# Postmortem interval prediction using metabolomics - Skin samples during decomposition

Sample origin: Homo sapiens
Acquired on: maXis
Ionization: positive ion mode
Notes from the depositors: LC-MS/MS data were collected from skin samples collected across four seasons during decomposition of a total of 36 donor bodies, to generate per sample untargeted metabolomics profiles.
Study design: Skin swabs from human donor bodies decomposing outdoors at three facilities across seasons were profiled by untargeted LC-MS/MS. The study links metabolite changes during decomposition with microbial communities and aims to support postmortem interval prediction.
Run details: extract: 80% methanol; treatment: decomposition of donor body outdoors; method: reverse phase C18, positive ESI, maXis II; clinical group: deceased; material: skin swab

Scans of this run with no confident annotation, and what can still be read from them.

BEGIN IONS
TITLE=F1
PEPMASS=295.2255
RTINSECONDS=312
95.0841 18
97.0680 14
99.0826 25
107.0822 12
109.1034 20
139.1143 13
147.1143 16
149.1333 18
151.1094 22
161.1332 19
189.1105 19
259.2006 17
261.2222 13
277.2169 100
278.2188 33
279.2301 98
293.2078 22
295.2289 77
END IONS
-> Composition C18H31O3+; not identified further.

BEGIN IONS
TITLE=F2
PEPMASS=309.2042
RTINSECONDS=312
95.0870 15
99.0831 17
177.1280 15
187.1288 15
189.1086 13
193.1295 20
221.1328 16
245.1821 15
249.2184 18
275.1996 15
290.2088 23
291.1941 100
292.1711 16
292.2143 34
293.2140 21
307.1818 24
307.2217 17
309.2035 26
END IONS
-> Best ion formula, uncertain: C18H29O4+. A better scan would help confirm this. Much of the strong signal is not assigned to this ion.

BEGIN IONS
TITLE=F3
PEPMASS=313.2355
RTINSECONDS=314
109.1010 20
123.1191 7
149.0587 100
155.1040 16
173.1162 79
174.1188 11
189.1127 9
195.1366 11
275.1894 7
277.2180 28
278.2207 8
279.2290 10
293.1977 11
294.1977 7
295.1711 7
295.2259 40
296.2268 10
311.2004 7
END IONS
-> Best ion formula, uncertain: C18H33O4+.
Peak assignments: 109.1010: C8H13+; 149.0587: C9H9O2+; 173.1162: C9H17O3+; 189.1127: C9H17O4+; 195.1366: C12H19O2+; 277.2180: C18H29O2+; 295.2259: C18H31O3+

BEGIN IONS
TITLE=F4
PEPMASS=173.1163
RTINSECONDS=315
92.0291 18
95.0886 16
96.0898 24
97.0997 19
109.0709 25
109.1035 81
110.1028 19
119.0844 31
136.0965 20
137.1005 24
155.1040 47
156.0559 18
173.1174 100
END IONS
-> Best ion formula, uncertain: C9H17O3+.

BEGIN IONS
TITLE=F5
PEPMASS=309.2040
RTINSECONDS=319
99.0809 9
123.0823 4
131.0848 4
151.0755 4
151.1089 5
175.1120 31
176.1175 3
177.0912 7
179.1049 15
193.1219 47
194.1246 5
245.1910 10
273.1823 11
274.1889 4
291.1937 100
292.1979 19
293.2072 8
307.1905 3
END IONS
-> A weak lead: FA 18:4;O2, C18H28O4, [M+H]+. A better scan would help confirm this.
Peak assignments: 99.0809: C6H11O+; 131.0848: C10H11+; 151.0755: C9H11O2+; 175.1120: C12H15O+; 177.0912: C11H13O2+; 179.1049: C11H15O2+; 193.1219: C12H17O2+; 245.1910: C17H25O+; 273.1823: C18H25O2+; 291.1937: C18H27O3+

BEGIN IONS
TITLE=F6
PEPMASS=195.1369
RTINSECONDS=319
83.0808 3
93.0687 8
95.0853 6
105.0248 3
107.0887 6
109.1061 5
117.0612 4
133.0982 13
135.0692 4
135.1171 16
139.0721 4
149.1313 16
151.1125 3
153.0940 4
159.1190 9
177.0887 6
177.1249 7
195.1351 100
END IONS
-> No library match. No formula scored well. Precursor loses CH2O2 to 149.1313, C2H4O2 to 135.1171.

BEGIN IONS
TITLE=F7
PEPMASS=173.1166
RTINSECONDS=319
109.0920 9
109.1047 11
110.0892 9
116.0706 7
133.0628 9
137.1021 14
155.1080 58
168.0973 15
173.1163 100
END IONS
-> Composition C9H17O3+; not identified further. A better scan would help confirm this.

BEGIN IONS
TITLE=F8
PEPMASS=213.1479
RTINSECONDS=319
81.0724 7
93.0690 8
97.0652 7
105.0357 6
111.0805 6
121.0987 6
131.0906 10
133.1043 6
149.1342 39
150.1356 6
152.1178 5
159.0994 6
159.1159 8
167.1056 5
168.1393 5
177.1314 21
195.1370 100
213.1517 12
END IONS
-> Ion C12H21O3+, likely [M+H]+ of C12H20O3; structure open.
Peak assignments: 93.0690: C7H9+; 97.0652: C6H9O+; 111.0805: C7H11O+; 149.1342: C11H17+; 159.1159: C12H15+; 167.1056: C10H15O2+; 195.1370: C12H19O2+

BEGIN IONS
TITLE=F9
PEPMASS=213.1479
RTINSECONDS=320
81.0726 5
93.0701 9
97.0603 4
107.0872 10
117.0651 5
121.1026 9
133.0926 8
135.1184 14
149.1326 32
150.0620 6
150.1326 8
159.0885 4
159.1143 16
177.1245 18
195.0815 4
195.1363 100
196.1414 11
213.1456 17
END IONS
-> Ion C12H21O3+, likely [M+H]+ of C12H20O3; structure open. A better scan would help confirm this.
Peak assignments: 93.0701: C7H9+; 107.0872: C8H11+; 121.1026: C9H13+; 135.1184: C10H15+; 149.1326: C11H17+; 195.1363: C12H19O2+

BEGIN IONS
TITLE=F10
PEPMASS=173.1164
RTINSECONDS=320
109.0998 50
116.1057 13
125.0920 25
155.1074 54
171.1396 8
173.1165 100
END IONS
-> Ion C9H17O3+, likely [M+H]+ of C9H16O3; structure open.
Chance of each structure for C9H16O3 [M+H]+: 0.09 FA 9:1+1O, O=CCCCCCCCC(=O)O; 0.06 CC12CCC(O1)C(C)(CO)CO2; 0.06 4-oxononanoic acid, CCCCCC(=O)CCC(=O)O; 0.79 something else
Peak assignments: 109.0998: C8H13+; 155.1074: C9H15O2+; 173.1165: C9H17O3+ (precursor)

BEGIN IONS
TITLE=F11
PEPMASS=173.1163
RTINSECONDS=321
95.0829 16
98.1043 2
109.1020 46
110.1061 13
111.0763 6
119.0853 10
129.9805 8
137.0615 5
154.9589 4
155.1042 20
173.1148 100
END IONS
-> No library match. No formula scored well. Precursor loses 3 H2O to 119.0853, CH2O2 + H2O to 109.1020. Low-mass fragments fit 109.1020 C8H13+.

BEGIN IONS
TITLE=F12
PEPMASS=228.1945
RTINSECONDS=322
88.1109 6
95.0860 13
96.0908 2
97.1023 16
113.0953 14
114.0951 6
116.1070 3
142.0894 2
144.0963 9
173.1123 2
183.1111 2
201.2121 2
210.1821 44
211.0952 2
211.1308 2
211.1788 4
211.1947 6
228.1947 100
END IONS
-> Ion C13H26NO2+, likely [M+H]+ of C13H25NO2; structure open.

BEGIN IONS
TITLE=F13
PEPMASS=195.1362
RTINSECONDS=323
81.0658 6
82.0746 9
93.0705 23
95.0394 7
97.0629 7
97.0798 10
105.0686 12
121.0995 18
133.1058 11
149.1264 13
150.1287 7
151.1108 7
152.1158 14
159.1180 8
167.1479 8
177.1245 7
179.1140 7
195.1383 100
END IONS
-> Best ion formula, uncertain: C12H19O2+.

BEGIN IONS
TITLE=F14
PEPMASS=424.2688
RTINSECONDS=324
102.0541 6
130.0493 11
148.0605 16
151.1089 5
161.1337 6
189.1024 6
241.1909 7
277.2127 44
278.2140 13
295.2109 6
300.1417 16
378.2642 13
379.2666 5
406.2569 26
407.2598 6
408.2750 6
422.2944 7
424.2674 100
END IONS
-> Best ion formula, uncertain: C23H38NO6+.
Peak assignments: 102.0541: C4H8NO2+; 130.0493: C5H8NO3+; 148.0605: C5H10NO4+; 161.1337: C12H17+; 295.2109: C14H31O6+; 300.1417: C14H22NO6+; 378.2642: C22H36NO4+; 406.2569: C23H36NO5+; 424.2674: C23H38NO6+ (precursor)

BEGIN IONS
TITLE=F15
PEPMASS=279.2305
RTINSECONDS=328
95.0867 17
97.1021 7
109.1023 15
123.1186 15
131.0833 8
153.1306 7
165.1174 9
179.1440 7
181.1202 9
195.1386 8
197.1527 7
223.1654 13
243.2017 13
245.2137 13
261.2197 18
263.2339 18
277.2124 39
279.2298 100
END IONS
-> Best ion formula, uncertain: C18H31O2+.
